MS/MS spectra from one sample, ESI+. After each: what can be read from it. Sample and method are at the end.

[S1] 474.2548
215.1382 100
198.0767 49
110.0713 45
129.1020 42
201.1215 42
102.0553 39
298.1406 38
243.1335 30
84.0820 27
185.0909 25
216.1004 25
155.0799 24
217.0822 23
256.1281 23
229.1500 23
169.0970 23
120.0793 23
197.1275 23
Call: Ion formula probably C20H36N5O8+. This scan alone may not settle the call. Estimated probability 0.79. Eluted at 176 s.

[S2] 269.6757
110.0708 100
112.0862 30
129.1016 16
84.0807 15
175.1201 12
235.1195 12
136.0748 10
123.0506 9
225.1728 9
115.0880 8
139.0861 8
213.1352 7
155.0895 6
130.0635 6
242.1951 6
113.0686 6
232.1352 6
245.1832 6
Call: No confident formula. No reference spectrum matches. Eluted at 177 s.

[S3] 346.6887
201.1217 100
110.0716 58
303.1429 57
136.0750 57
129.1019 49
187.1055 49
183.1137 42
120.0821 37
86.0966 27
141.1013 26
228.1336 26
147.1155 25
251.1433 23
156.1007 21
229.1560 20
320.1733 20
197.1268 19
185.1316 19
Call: Fragments with one fitting formula: 129.1019 C6H13N2O+, 86.0966 C5H12N+. Possible markers: 86.0966 (leucine or isoleucine immonium). No confident formula. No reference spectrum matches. Eluted at 177 s.

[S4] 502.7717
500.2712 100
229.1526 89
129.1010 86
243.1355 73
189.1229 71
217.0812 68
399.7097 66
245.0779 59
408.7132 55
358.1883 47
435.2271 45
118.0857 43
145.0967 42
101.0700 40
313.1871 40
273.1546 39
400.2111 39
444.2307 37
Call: Fragments with one fitting formula: 145.0967 C6H13N2O2+, 118.0857 C5H12NO2+, 101.0700 C4H9N2O+. No confident formula. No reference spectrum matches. Eluted at 178 s.

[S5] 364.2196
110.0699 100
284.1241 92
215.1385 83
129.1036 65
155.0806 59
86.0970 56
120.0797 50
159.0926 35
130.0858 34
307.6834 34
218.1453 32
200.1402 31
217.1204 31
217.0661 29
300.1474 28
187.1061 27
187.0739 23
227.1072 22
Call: Fragments with one fitting formula: 130.0858 C6H12NO2+. No confident formula. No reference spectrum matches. Eluted at 178 s.

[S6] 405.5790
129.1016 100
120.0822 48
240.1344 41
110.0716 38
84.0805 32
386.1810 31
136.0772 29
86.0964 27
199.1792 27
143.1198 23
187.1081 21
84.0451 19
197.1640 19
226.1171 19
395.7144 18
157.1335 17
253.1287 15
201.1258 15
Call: Fragments with one fitting formula: 157.1335 C8H17N2O+, 129.1016 C6H13N2O+, 86.0964 C5H12N+, 84.0805 C5H10N+. Possible markers: 86.0964 (leucine or isoleucine immonium), 84.0805 (lysine or pipecolate immonium). No confident formula. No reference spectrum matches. Eluted at 178 s.

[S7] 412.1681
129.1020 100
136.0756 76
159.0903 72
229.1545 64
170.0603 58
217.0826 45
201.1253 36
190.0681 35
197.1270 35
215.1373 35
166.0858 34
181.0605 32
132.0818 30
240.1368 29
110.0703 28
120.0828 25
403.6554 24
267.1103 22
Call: Fragments with one fitting formula: 136.0756 C8H10NO+, 129.1020 C6H13N2O+, 110.0703 C5H8N3+. Possible markers: 136.0756 (tyrosine immonium), 110.0703 (histidine immonium). No confident formula. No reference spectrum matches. Eluted at 179 s.

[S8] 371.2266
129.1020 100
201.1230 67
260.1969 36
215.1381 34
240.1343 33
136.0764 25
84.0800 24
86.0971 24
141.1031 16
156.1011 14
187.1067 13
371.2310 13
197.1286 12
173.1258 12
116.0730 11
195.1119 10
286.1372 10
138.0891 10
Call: Ion formula probably C17H31N4O5+. This scan alone may not settle the call. Estimated probability 0.76. Eluted at 179 s.
Chance of each structure: Glu-Lys-Leu, CC(C)CC(NC(=O)C(CCCCN)NC(=O)C(N)CCC(=O)O)C(=O)O as [M+H-H2O]+ (0.04); CC(C)CC(NC(=O)C(CCCCN)NC(=O)C1CCC(=O)N1)C(=O)O as [M+H]+ (in silico) (0.03); Glu-Lys-Ile, CCC(C)C(NC(=O)C(CCCCN)NC(=O)C(N)CCC(=O)O)C(=O)O as [M+H-H2O]+ (0.03); something else (0.90)

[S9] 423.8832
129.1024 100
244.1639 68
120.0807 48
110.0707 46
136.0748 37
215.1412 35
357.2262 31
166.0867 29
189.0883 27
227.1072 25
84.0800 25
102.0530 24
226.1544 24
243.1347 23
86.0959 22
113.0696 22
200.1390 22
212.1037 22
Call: Fragments with one fitting formula: 129.1024 C6H13N2O+, 120.0807 C8H10N+, 110.0707 C5H8N3+, 86.0959 C5H12N+, 84.0800 C5H10N+. Possible markers: 120.0807 (phenylalanine immonium), 110.0707 (histidine immonium), 86.0959 (leucine or isoleucine immonium). No confident formula. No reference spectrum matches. Eluted at 180 s.

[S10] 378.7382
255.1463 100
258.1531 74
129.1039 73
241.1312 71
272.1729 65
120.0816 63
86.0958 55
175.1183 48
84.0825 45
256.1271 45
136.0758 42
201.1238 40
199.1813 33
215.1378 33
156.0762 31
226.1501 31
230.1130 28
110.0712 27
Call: Fragments with one fitting formula: 156.0762 C6H10N3O2+, 136.0758 C8H10NO+, 110.0712 C5H8N3+, 86.0958 C5H12N+. Possible markers: 136.0758 (tyrosine immonium), 110.0712 (histidine immonium), 86.0958 (leucine or isoleucine immonium). No confident formula. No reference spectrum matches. Eluted at 181 s.

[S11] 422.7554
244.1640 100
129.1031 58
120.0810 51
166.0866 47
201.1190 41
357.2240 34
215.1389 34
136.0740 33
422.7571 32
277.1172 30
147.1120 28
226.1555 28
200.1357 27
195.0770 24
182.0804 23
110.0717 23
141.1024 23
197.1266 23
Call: Fragments with one fitting formula: 147.1120 C6H15N2O2+, 141.1024 C7H13N2O+, 120.0810 C8H10N+. Possible markers: 120.0810 (phenylalanine immonium). No confident formula. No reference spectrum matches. Eluted at 181 s.

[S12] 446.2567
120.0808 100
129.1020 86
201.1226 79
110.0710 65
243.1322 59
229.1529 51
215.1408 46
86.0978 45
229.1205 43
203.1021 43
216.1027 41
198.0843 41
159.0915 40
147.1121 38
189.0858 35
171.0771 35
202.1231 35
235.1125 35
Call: Fragments with one fitting formula: 159.0915 C10H11N2+, 147.1121 C6H15N2O2+, 129.1020 C6H13N2O+, 120.0808 C8H10N+, 110.0710 C5H8N3+. Possible markers: 159.0915 (tryptophan immonium), 120.0808 (phenylalanine immonium), 110.0710 (histidine immonium). No confident formula. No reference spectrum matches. Eluted at 181 s.

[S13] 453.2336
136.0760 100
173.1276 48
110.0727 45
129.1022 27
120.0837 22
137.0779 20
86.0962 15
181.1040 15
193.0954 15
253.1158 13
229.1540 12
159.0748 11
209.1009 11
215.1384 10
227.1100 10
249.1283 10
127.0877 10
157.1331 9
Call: Ion formula probably C21H33N4O7+. Estimated probability 0.58. Eluted at 182 s.
Chance of each structure for C21H32N4O7 [M+H]+: CC(C)CC(NC(=O)C(N)CO)C(=O)NC(Cc1ccc(O)cc1)C(=O)NC(C)C(=O)O (0.21); something else (0.79)

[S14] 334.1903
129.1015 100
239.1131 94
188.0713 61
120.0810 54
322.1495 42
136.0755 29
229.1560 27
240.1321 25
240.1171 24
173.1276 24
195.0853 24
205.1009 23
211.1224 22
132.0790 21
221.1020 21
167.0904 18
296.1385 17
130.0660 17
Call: Fragments with one fitting formula: 136.0755 C8H10NO+, 120.0810 C8H10N+. Possible markers: 136.0755 (tyrosine immonium), 120.0810 (phenylalanine immonium). No confident formula. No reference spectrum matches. Eluted at 182 s.

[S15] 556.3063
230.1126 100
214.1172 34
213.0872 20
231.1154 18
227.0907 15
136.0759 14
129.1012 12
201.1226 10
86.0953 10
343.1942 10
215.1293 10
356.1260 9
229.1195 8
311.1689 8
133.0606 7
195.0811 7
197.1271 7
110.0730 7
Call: Fragments with one fitting formula: 136.0759 C8H10NO+. No confident formula. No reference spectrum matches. Eluted at 183 s.

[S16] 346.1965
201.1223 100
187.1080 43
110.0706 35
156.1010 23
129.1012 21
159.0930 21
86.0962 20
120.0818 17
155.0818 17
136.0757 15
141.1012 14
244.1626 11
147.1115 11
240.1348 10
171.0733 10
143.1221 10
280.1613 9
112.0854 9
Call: Assigned ions: 201.1223 C9H17N2O3+, 187.1080 C8H15N2O3+, 156.1010 C8H14NO2+, 129.1012 C6H13N2O+, 110.0706 C5H8N3+, 86.0962 C5H12N+. Ion formula probably C15H28N3O6+. Estimated probability 0.81. Eluted at 183 s.
Chance of each structure for C15H27N3O6 [M+H]+: Leu-Asp-Val, CC(C)CC(N)C(=O)NC(CC(=O)O)C(=O)NC(C(=O)O)C(C)C (0.14); Asp-Leu-Val, CC(C)CC(NC(=O)C(N)CC(=O)O)C(=O)NC(C(=O)O)C(C)C (0.14); Asp-Ile-Val, CCC(C)C(NC(=O)C(N)CC(=O)O)C(=O)NC(C(=O)O)C(C)C (0.07); Ile-Asp-Val, CCC(C)C(N)C(=O)NC(CC(=O)O)C(=O)NC(C(=O)O)C(C)C (0.05); something else (0.60)

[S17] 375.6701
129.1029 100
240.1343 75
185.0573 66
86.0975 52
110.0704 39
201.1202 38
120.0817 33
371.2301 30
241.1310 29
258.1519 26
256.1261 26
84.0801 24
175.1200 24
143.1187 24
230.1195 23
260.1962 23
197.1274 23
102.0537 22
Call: Fragments with one fitting formula: 110.0704 C5H8N3+, 84.0801 C5H10N+. Possible markers: 110.0704 (histidine immonium), 84.0801 (lysine or pipecolate immonium). No confident formula. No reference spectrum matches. Eluted at 184 s.

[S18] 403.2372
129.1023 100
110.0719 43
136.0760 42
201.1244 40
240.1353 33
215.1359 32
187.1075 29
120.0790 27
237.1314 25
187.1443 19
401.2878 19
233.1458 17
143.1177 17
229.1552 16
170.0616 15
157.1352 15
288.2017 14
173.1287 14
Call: Fragments with one fitting formula: 143.1177 C7H15N2O+, 129.1023 C6H13N2O+. No confident formula. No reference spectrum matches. Eluted at 184 s.

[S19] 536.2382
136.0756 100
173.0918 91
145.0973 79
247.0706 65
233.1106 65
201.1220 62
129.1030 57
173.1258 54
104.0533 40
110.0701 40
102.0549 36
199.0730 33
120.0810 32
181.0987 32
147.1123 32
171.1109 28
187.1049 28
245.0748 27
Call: Fragments with one fitting formula: 173.0918 C7H13N2O3+, 145.0973 C6H13N2O2+, 136.0756 C8H10NO+, 120.0810 C8H10N+, 102.0549 C4H8NO2+. Possible markers: 136.0756 (tyrosine immonium), 120.0810 (phenylalanine immonium). No confident formula. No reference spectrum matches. Eluted at 184 s.

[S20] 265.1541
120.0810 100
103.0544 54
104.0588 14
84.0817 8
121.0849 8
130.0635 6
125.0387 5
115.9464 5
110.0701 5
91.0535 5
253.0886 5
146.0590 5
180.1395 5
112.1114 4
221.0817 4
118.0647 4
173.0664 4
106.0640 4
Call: [M+H]+ of C14H20N2O3; a weak lead is Phenylalanylvaline, CC(C)C(NC(=O)C(N)Cc1ccccc1)C(=O)O or something close to it. Class: Carboxylic acids and derivatives. Estimated probability 0.60. Eluted at 185 s.
Chance of each structure for C14H20N2O3 [M+H]+: Phenylalanylvaline, CC(C)C(NC(=O)C(N)Cc1ccccc1)C(=O)O (0.60); something else (0.40)

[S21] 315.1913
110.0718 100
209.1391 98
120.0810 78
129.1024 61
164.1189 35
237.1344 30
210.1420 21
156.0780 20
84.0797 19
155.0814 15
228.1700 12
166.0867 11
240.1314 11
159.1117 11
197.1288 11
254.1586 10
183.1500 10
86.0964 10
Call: Ion formula probably C15H27N2O5+. This scan alone may not settle the call. Estimated probability 0.71. Eluted at 185 s.

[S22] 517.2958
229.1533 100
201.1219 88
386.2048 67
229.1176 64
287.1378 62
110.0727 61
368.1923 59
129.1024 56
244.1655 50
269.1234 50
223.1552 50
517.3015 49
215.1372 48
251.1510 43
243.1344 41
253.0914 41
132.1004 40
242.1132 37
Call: Ion C22H41N6O8+, likely [M+H]+ of C22H40N6O8; structure open. This scan alone may not settle the call. Estimated probability 0.78. Eluted at 186 s.

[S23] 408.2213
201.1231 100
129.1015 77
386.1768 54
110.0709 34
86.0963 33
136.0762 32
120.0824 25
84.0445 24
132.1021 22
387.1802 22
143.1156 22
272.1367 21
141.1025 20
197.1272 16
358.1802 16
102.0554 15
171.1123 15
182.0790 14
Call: Fragments with one fitting formula: 141.1025 C7H13N2O+, 132.1021 C6H14NO2+, 110.0709 C5H8N3+, 86.0963 C5H12N+, 84.0445 C4H6NO+. Possible markers: 110.0709 (histidine immonium), 86.0963 (leucine or isoleucine immonium), 84.0445 (glutamate or glutamine fragment). No confident formula. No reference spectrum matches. Eluted at 186 s.

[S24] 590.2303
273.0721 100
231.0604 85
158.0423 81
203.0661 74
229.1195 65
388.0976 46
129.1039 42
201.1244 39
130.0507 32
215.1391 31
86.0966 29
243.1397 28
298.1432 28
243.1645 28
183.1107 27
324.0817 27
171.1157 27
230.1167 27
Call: Fragments with one fitting formula: 171.1157 C13H15+, 86.0966 C5H12N+. Possible markers: 86.0966 (leucine or isoleucine immonium). No confident formula. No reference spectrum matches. Eluted at 186 s.

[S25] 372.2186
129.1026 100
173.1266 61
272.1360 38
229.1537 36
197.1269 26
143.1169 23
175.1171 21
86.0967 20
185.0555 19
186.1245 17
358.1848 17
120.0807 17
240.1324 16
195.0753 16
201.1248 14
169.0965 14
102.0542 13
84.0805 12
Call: Fragments with one fitting formula: 169.0965 C8H13N2O2+, 129.1026 C6H13N2O+, 120.0807 C8H10N+, 102.0542 C4H8NO2+, 86.0967 C5H12N+. Possible markers: 120.0807 (phenylalanine immonium), 86.0967 (leucine or isoleucine immonium). No confident formula. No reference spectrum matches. Eluted at 187 s.

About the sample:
Species: Homo sapiens
MS platform: maXis
Extract: ethyl acetate and methanol
Material: sputum
Method: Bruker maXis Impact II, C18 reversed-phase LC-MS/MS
Clinical group: cystic fibrosis
Data set: Longitudinal CF Sputum Samples
Tags: Cystic Fibrosis
